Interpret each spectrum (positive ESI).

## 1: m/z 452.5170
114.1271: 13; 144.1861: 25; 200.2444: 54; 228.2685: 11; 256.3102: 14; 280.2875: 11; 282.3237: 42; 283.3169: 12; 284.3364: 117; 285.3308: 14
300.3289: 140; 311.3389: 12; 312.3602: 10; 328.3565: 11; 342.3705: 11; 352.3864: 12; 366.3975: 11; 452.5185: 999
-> Ion formula C31H66N+; adduct and structure open. This scan alone may not settle the call. Elutes at 11.0 min.

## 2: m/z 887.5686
121.1060: 44; 473.3665: 42; 518.2647: 61 "C30H36N3O5+"; 533.2507: 70 "C34H33N2O4+"; 575.2676: 99 "C35H35N4O4+"; 576.2673: 86 "C36H36N2O5+•"; 592.2800: 44 "C36H38N3O5+"; 593.2773: 189 "C35H37N4O5+"; 594.2739: 82 "C36H38N2O6+•"; 608.2629: 51 "C35H36N4O6+•"
609.2703: 78 "C35H37N4O6+"; 629.4279: 40; 635.2587: 45; 799.5665: 44; 827.5381: 92 "C54H71N2O5+"; 827.5704: 80; 828.5271: 79 "C54H70NO6+"; 887.5675: 999 "C55H75N4O6+ (precursor)"
-> Tentative composition C55H75N4O6+. Elutes at 11.2 min.
Candidates for C55H74N4O6 [M+H]+, with the chance of each: C=CC1=C(C)c2cc3[nH]c(c4c5[nH]c(cc6nc(cc1n2)C(CO)=C6CC)c(C)c5C(O)=C4C(=O)OC)C(CCC(=O)OCC=C(C)CCCC(C)CCCC(C)CCCC(C)C)C3C (17%); CCC1=C(C)c2cc3[nH]c(cc4nc(c5c6[nH]c(cc1n2)c(C)c6C(=O)C5C(=O)OC)C(CCC(=O)OCC=C(C)CCCC(C)CCCC(C)CCCC(C)C)C4C)c(C)c3C(C)=O (6%); Bacteriochlorophyll B, CC=C1c2cc3[nH]c4c(c3C)C(=O)C(C(=O)OC)c4c3nc(cc4[nH]c(cc(n2)C1C)c(C(C)=O)c4C)C(C)C3CCC(=O)OCC=C(C)CCCC(C)CCCC(C)CCCC(C)C (3%); something else (74%)

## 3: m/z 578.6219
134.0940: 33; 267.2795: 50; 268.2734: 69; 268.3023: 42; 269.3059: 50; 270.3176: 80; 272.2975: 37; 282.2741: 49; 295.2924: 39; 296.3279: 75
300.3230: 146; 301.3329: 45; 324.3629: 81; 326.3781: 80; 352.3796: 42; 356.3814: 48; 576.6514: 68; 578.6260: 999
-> Tentative composition C39H80NO+. Elutes at 11.1 min.

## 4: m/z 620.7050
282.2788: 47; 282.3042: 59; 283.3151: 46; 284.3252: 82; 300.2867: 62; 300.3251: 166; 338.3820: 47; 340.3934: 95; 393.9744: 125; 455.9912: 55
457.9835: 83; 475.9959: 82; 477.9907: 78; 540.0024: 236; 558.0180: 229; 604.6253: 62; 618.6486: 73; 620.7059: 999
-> Likely inorganic or metal-containing ion. This scan alone may not settle the call. Elutes at 11.3 min.

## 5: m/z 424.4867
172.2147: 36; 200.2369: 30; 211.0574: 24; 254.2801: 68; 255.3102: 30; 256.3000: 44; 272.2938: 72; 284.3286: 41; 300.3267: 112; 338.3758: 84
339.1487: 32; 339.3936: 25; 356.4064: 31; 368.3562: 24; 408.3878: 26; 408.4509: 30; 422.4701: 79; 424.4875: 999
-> Tentative composition C29H62N+. Elutes at 11.3 min.

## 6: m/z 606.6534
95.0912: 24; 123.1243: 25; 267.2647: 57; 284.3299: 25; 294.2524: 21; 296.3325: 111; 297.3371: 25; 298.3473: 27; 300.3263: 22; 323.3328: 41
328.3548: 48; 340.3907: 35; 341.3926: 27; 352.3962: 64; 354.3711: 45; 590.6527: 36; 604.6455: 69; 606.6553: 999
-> Tentative formulas, best first: C41H84NO+ 0.20. Elutes at 11.3 min.

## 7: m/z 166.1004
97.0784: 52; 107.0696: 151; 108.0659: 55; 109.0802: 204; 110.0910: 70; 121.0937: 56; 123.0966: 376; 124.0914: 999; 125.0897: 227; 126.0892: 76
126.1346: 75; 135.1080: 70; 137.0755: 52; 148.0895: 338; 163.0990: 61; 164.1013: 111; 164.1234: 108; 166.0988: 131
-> Mass differences fit C2H2O to 124.0914, HNCO to 123.0966. Elutes at 12.2 min.

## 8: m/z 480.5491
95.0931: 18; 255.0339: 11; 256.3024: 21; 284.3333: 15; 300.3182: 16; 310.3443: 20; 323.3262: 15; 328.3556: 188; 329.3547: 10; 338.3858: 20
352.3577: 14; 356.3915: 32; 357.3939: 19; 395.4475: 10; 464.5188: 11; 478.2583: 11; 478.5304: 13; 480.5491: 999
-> Tentative composition C33H70N+. Elutes at 11.7 min.

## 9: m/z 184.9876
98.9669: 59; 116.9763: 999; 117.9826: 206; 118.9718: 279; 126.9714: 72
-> Likely inorganic or metal-containing ion. Elutes at 12.4 min.

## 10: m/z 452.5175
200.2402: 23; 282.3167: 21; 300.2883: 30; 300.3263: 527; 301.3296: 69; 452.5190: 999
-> Tentative composition C31H66N+. Elutes at 12.1 min.

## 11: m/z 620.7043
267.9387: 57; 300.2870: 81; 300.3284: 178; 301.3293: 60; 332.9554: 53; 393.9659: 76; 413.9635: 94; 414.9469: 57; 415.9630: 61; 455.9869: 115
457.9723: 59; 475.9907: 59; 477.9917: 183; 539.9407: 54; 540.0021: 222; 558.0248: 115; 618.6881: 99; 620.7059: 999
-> Likely inorganic or metal-containing ion. This scan alone may not settle the call. Elutes at 10.9 min.

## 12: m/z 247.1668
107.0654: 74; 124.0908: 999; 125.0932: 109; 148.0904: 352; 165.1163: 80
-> Ion formula C12H19N6+; adduct and structure open. Another ion of the same compound would help confirm this. Much of the strong signal is not assigned to this ion. Elutes at 12.3 min.

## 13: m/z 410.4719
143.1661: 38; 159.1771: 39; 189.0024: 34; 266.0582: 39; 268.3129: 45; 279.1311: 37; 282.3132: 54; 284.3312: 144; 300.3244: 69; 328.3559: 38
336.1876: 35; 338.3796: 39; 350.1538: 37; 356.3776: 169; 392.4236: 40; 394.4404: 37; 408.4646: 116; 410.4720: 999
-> Ion formula C28H60N+; adduct and structure open. This scan alone may not settle the call. Elutes at 11.1 min.

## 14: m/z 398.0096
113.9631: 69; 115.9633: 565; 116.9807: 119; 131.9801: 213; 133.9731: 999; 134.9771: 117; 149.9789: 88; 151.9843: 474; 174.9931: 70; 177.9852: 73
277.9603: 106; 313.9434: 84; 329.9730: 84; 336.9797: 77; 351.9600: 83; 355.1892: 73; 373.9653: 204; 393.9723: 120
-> Likely inorganic or metal-containing ion. This scan alone may not settle the call. Elutes at 12.9 min.

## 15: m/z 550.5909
267.2667: 135; 268.3035: 20 "C18H38N+"; 284.3330: 92 "C19H42N+"; 296.3328: 230 "C20H42N+"; 297.3368: 73; 298.3137: 58 "C19H40NO+"; 299.3458: 25; 300.3230: 45; 338.3769: 31; 356.3894: 257 "C23H50NO+"
357.3892: 22; 436.4881: 19 "C30H62N+"; 530.5629: 17; 532.5785: 17; 534.5585: 36; 534.5926: 52; 548.5834: 38; 550.5934: 999 "C37H76NO+ (precursor)"
-> Tentative composition C37H76NO+. This scan alone may not settle the call. Elutes at 10.9 min.

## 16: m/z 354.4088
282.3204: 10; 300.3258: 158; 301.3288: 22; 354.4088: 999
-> Tentative composition C24H52N+. This scan alone may not settle the call. Elutes at 11.0 min.

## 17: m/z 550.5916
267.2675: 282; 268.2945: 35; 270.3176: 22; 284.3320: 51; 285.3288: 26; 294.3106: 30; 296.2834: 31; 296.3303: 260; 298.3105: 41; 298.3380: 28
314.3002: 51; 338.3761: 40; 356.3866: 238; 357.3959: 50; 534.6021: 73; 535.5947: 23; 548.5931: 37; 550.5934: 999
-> Tentative composition C37H76NO+. This scan alone may not settle the call. Elutes at 11.6 min.

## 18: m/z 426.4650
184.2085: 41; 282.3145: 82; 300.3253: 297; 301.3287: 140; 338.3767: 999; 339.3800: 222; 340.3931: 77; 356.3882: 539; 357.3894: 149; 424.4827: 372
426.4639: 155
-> Tentative composition C28H60NO+. This scan alone may not settle the call. Elutes at 11.6 min.

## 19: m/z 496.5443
101.1019: 62; 111.1233: 49; 125.1420: 49; 181.0912: 47; 212.2271: 62; 212.2423: 70; 226.2216: 44; 240.2749: 77; 268.2935: 80; 282.3154: 189 "C19H40N+"
284.3311: 59 "C19H42N+"; 300.3261: 999 "C19H42NO+"; 301.3309: 303; 302.3405: 79; 338.3766: 49; 380.4188: 51; 494.5651: 771; 496.5422: 283 "C33H70NO+ (precursor)"
-> Tentative composition C33H70NO+. This scan alone may not settle the call. Elutes at 10.8 min.

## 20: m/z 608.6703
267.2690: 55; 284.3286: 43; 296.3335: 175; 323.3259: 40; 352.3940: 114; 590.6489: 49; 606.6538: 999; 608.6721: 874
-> Ion formula C41H86NO+; adduct and structure open. Elutes at 11.6 min.

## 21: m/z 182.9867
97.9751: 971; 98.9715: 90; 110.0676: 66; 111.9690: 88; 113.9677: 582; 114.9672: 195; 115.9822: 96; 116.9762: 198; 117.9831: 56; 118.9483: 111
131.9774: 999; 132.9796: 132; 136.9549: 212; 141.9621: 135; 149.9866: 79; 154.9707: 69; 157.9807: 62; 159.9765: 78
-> Likely inorganic or metal-containing ion. Elutes at 12.6 min.

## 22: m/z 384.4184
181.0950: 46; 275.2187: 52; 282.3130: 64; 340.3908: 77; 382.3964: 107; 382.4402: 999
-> Tentative composition C25H54NO+. This scan alone may not settle the call. Much of the strong signal is not assigned to this ion. Elutes at 11.1 min.

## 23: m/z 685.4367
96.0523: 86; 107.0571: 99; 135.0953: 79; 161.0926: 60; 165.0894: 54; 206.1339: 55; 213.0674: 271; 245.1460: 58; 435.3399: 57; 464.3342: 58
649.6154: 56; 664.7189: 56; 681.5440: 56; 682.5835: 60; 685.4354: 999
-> Likely siloxane background ion. This scan alone may not settle the call. Elutes at 10.9 min.

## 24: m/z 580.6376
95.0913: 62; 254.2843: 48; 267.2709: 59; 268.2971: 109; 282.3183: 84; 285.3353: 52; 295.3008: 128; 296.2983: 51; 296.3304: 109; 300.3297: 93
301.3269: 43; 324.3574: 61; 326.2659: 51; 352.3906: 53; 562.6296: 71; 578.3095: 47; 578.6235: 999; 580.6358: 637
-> Tentative formulas, best first: C39H82NO+ 0.80. Top candidate: [M+H]+ of C39H81NO. Under C39H82NO+: peaks explained: 562.6296 C39H80N+, 300.3297 C19H42NO+, 296.3304 C20H42N+, 295.3008 C20H39O+, 282.3183 C19H40N+, 267.2709 C18H35O+, 254.2843 C17H36N+. Elutes at 11.1 min.

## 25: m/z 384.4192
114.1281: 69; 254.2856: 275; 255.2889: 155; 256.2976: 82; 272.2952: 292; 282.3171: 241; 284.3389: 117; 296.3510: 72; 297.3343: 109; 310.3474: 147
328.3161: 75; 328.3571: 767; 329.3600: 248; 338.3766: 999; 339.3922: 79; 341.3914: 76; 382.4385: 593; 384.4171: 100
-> Ion formula C25H54NO+; adduct and structure open. Elutes at 12.0 min.

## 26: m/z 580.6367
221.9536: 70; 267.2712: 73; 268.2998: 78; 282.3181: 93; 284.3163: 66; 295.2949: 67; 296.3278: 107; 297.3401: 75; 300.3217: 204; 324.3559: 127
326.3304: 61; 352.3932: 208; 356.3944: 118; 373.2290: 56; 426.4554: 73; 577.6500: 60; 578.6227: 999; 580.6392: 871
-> Tentative composition C39H82NO+. Elutes at 11.5 min.

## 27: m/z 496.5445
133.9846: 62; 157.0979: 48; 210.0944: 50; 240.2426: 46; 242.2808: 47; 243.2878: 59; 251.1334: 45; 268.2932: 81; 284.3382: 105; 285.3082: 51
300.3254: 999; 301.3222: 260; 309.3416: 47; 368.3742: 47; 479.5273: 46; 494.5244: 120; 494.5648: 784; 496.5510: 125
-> Tentative composition C33H70NO+. Elutes at 11.4 min.

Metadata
Source: Trachymyrmex septentrionalis fungus garden with Trichoderma
Instrument: impact
Sample: material: fungus garden; treatment: Trichoderma sp. JKS1884; extract: dichloromethane-methanol 2:1
Dataset: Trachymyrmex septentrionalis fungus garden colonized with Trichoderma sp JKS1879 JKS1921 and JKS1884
Tags: Fungus garden, Trichoderma
